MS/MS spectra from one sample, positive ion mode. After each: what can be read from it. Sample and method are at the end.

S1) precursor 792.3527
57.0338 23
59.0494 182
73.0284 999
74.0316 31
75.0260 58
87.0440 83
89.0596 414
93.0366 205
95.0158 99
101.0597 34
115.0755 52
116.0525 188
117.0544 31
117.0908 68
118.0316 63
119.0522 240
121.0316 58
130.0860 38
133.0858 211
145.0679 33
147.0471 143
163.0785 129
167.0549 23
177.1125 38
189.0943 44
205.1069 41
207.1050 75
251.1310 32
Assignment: Small ions: 133.0858 C6H13O3+, 117.0908 C6H13O2+, 115.0755 C6H11O2+, 89.0596 C4H9O2+, 87.0440 C4H7O2+, 73.0284 C3H5O2+, 59.0494 C3H7O+. Retention 9.5 min.

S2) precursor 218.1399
81.0449 132 C4H5N2+ (loss of C7H11N3)
83.0602 142 C4H7N2+ (loss of C7H9N3)
95.0603 224 C5H7N2+ (loss of C6H9N3)
97.0760 233 C5H9N2+ (loss of C6H7N3)
108.0555 134 C5H6N3+ (loss of C6H10N2)
109.0759 212 C6H9N2+ (loss of C5H7N3)
110.0713 331 C5H8N3+ (loss of C6H8N2)
111.0794 138
122.0714 323 C6H8N3+ (loss of C5H8N2)
124.0869 155 C6H10N3+ (loss of C5H6N2)
134.0712 270 C7H8N3+ (loss of C4H8N2)
135.0664 381 C6H7N4+ (loss of C5H9N)
136.0870 471 C7H10N3+ (loss of C4H6N2)
137.0819 185 C6H9N4+ (loss of C5H7N)
149.0819 234 C7H9N4+ (loss of C4H7N)
150.1020 132 C8H12N3+ (loss of C3H4N2)
151.0976 151 C7H11N4+ (loss of C4H5N)
160.0867 151 C9H10N3+ (loss of C2H6N2)
161.0819 173 C8H9N4+ (loss of C3H7N)
175.0979 365 C9H11N4+ (loss of C2H5N)
176.0923 550 C8H10N5+ (loss of C3H6)
177.0773 475
177.1132 744
178.1083 371 C8H12N5+ (loss of C3H4)
180.0767 150
201.1129 180 C11H13N4+ (loss of NH3)
202.1089 135 C10H12N5+ (loss of CH4)
218.1400 999 C11H16N5+ precursor
Assignment: Tentative composition C11H16N5+. Retention 11.6 min.

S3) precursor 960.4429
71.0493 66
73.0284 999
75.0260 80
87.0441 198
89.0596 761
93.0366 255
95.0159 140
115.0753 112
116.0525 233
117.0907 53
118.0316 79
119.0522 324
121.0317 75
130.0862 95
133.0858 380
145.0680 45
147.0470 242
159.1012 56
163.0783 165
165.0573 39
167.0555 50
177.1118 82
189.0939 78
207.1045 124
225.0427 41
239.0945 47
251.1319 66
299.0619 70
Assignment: Small ions: 159.1012 C8H15O3+, 133.0858 C6H13O3+, 130.0862 C6H12NO2+, 117.0907 C6H13O2+, 115.0753 C6H11O2+, 89.0596 C4H9O2+, 87.0441 C4H7O2+, 73.0284 C3H5O2+, 71.0493 C4H7O+. Retention 11.1 min.

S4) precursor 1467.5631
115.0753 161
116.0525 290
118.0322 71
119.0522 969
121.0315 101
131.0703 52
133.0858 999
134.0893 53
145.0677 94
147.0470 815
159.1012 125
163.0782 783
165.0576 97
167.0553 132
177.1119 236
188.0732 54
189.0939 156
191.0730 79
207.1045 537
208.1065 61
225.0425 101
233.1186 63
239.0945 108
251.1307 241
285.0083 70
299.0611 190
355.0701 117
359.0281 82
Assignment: Small ions: 159.1012 C8H15O3+, 133.0858 C6H13O3+, 131.0703 C6H11O3+, 115.0753 C6H11O2+. Retention 11.5 min.

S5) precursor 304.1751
58.0654 27
69.0336 28
91.0542 80 C7H7+
113.0596 999 C6H9O2+ (loss of C8H17NO4)
114.0630 32
212.2370 50
Assignment: [M+NH4]+ of C14H22O6; a weak lead is C=C(C)C(=O)OCCOCCOCCOC(=O)C(=C)C or something close to it. Retention 12.0 min.
Candidates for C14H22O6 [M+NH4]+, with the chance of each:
  0.44 C=C(C)C(=O)OCCOCCOCCOC(=O)C(=C)C
  0.56 other

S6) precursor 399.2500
55.0545 252 C4H7+
57.0701 635 C4H9+
59.0494 37
71.0857 43 C5H11+
73.0285 86 C3H5O2+
83.0854 368 C6H11+
89.0599 95 C4H9O2+
98.9842 117 H4O4P+
101.0960 417 C6H13O+
115.9642 50
117.9595 112
129.0545 42 C6H9O3+
133.0859 46 C6H13O3+
142.1226 50
143.0102 183 C2H8O5P+
147.0647 41 C6H11O4+
199.0729 999 C6H16O5P+
283.2638 47
297.8164 82
299.1613 511 C12H28O6P+ (loss of C6H12O)
309.2773 185
310.2807 77
311.2946 166
325.8111 101
353.8065 126
372.2067 125
376.8233 83
399.2503 95 C18H40O7P+ precursor
Assignment: [M+H]+ of C18H39O7P, probably Tri(butoxyethyl)phosphate, CCCCOCCOP(=O)(OCCOCCCC)OCCOCCCC. Class: Organic phosphoric acids and derivatives. Retention 12.2 min.
Candidates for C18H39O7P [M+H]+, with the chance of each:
  0.77 Tri(butoxyethyl)phosphate, CCCCOCCOP(=O)(OCCOCCCC)OCCOCCCC
  0.23 other

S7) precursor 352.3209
57.0701 173 C4H9+
59.0492 50 C3H7O+
67.0544 394 C5H7+
69.0698 162 C5H9+
71.0857 110 C5H11+
81.0699 649 C6H9+
83.0854 249 C6H11+
87.0440 73 C4H7O2+
90.9768 222
93.0697 55 C7H9+
95.0854 761 C7H11+
97.1011 167 C7H13+
101.0596 170 C5H9O2+
107.0858 60 C8H11+
109.1011 508 C8H13+
119.0854 64 C9H11+
121.1011 111 C9H13+
123.1170 374 C9H15+
137.1327 189 C10H17+
141.1276 64 C9H17O+
161.1326 53 C12H17+ (loss of C10H25NO2)
184.9798 54
284.0850 105
312.3271 391
317.2828 87 C22H37O+ (loss of H2O + NH3)
335.2938 999 C22H39O2+ (loss of NH3)
336.2967 103
352.3198 197 C22H42NO2+ precursor
Assignment: Tentatively the lipid FA 22:3 (C22H38O2, [M+NH4]+). Retention 11.7 min.

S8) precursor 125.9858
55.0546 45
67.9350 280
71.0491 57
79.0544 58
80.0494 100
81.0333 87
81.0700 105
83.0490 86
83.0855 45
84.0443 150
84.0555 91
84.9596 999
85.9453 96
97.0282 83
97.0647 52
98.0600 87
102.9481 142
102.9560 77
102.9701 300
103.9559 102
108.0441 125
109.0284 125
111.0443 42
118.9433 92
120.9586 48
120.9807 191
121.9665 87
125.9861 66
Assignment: Not annotated. Retention 12.5 min.

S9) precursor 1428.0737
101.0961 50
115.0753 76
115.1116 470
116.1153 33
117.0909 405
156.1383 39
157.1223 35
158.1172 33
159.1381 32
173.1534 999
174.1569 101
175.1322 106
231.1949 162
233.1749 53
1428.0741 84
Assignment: Small ions: 173.1534 C10H21O2+, 117.0909 C6H13O2+, 115.1116 C7H15O+, 115.0753 C6H11O2+, 101.0961 C6H13O+. Retention 10.5 min.

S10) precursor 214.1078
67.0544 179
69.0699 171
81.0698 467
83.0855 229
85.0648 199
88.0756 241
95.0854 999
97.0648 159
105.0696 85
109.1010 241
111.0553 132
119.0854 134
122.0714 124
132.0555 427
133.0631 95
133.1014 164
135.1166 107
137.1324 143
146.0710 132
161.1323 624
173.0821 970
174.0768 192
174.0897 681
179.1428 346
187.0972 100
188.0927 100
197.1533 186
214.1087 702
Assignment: Tentative composition C11H12N5+. The call may need more than this one scan. Retention 11.5 min.

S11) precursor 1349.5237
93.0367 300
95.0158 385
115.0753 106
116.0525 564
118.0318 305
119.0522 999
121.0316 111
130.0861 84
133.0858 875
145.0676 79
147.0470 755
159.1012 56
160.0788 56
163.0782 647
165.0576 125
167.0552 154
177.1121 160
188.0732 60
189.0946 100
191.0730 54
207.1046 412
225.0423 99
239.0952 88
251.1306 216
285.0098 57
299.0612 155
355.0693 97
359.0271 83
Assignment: Small ions: 159.1012 C8H15O3+, 133.0858 C6H13O3+, 130.0861 C6H12NO2+, 115.0753 C6H11O2+. Retention 9.8 min.

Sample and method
Source given for the study: built environment
MS platform: Q Exactive
Setting: teaching building
Extract: 50% ethanol
Material: metal surface swab
Surface location: floor_addIfOfficeOrLab
Method: C18 positive ESI Q Exactive Plus
Title: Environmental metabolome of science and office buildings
Keywords: built environment
